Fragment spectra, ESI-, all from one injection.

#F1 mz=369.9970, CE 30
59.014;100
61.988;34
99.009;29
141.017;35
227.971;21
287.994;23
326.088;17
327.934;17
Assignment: Reads as magnesium adduct ion (MgC16H9NO6Cl-). The spectrum may be mixed. Retention 1473 s.

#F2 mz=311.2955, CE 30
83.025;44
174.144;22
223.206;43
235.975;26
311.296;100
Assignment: C20H39O2-; most likely C20H40O2 as [M-H]-. No structure assigned. The spectrum may be mixed. Retention 1475 s.

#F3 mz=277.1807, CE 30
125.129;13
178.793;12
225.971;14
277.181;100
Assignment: Ion formula probably C17H25O3-. This scan alone may not settle the call. Retention 1474 s.

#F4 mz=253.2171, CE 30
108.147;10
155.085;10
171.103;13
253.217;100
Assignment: Composition C16H29O2-; not identified further. This scan alone may not settle the call. Retention 1478 s.

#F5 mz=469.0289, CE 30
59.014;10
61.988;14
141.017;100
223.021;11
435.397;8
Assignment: Reads as salt cluster ion (C12H18O12Na5-). Retention 1472 s.

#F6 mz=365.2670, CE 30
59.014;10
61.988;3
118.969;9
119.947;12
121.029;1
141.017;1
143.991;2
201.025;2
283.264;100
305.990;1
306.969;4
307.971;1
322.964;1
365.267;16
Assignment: Ion formula probably C20H38NaO4-. This ion alone may not settle the call. Retention 1476 s.
Peak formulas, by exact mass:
59.014: C2H3O2-
283.264: C18H35O2- (C2H3NaO2 lost)
365.267: C20H38NaO4- precursor

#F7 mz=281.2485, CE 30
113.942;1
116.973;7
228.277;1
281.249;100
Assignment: Ion formula probably C18H33O2-. This scan alone may not settle the call. Retention 1474 s.

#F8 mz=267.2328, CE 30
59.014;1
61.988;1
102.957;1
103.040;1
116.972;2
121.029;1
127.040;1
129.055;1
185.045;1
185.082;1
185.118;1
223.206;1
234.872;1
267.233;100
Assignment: Ion formula probably C17H31O2-. Retention 1476 s.

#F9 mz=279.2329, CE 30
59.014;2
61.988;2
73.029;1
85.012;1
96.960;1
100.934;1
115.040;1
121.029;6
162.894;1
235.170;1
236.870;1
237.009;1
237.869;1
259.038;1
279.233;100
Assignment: Composition C18H31O2-; not identified further. Retention 1477 s.

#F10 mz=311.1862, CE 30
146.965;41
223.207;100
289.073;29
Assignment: Ion formula probably C17H27O5-. The spectrum may be mixed. Retention 1478 s.
Peak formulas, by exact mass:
223.207: C15H27O- (C2O4 lost)

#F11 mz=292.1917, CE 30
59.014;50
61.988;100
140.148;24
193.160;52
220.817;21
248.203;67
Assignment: Ion formula probably C17H26NO3-. This ion alone may not settle the call. The spectrum may be mixed. Retention 1473 s.
Peak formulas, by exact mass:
59.014: C2H3O2-
193.160: C13H21O- (C4H5NO2 lost)
248.203: C16H26NO- (CO2 lost)

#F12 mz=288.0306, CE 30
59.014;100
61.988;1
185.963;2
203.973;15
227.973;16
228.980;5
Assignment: Ranked ion formulas (unconfirmed): C7H15NO7PS-, score 0.10. The spectrum may be mixed. Retention 1474 s.

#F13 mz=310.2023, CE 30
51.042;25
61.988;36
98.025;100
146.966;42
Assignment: Ion formula probably C17H28NO4-. This scan alone may not settle the call. Retention 1472 s.
Peak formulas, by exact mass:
98.025: C4H4NO2-

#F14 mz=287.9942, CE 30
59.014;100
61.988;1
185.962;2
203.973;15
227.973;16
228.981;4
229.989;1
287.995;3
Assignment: Losses from the precursor: C2H4O2 to 227.973. Ranked ion formulas (unconfirmed): C8H8N3O5P2-, score 0.71; C6H11NO8PS-, score 0.20. If right, neutral C8H9N3O5P2, [M-H]-. Assuming C8H8N3O5P2-: fragment formulas: 227.973 C6H4N3O3P2-, 203.973 C4H4N3O3P2-, 59.014 C2H3O2-. Retention 1474 s.

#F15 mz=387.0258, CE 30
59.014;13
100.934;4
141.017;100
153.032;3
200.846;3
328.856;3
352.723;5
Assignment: Reads as salt cluster ion (C10H15O10Na4-). Retention 1473 s.

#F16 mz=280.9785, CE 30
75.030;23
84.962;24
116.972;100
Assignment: Reads as salt cluster ion (C6H9O6ClNa3-). This scan alone may not settle the call. The spectrum may be mixed. Retention 1472 s.

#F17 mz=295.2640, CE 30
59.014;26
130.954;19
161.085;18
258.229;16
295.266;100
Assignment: Ion formula probably C19H35O2-. This scan alone may not settle the call. The spectrum may be mixed. Retention 1472 s.

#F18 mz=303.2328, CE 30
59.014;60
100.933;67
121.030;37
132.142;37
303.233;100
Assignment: Ion formula probably C20H31O2-. Retention 1475 s.

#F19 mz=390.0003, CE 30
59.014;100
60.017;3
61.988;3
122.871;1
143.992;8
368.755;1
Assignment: Reads as salt cluster ion (C8H12NO11Na4-). The spectrum may be mixed. Retention 1475 s.

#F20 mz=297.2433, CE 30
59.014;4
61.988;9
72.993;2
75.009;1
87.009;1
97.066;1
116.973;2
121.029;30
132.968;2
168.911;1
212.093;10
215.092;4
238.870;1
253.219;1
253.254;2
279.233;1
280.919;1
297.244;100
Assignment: Composition C18H33O3-; not identified further. The spectrum may be mixed. Retention 1473 s.

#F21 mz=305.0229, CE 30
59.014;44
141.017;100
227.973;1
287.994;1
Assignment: Reads as salt cluster ion (C8H12O8Na3-). Retention 1475 s.

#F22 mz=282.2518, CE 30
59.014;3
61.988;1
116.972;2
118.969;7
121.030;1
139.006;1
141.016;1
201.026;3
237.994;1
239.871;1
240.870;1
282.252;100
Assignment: Ion formula probably C18H33O2-. What was isolated is the M+1 isotope of that ion. Retention 1477 s.

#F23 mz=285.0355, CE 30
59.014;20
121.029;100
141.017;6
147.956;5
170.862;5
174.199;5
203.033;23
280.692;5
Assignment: Ranked ion formulas (unconfirmed): C10H9N2O8-, score 0.11. The spectrum may be mixed. Retention 1475 s.

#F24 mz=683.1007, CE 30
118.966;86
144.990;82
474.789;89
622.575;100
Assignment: Reads as inorganic or metal-containing ion. Retention 1472 s.

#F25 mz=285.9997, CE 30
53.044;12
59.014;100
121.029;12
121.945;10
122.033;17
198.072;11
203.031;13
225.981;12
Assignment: Ranked ion formulas (unconfirmed): C6H10ClN3O6P-, score 0.12; C7H10Cl2N3O5-, score 0.10. Retention 1477 s.

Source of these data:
Species: Caenorhabditis elegans
Instrument: Thermo Orbitrap ID-X Tribrid
Run details: method: negative mode lipidomics, C18; time: day 1 adult; material: whole worms (day 1 adults); genotype: wild type; medium: NGM plates with OP50, 51 mM NaCl; chromatography: Reversed phase; Thermo Accucore Vanquish C18+ UHPLC (100 x 2.1mm, 1.5um)
Study: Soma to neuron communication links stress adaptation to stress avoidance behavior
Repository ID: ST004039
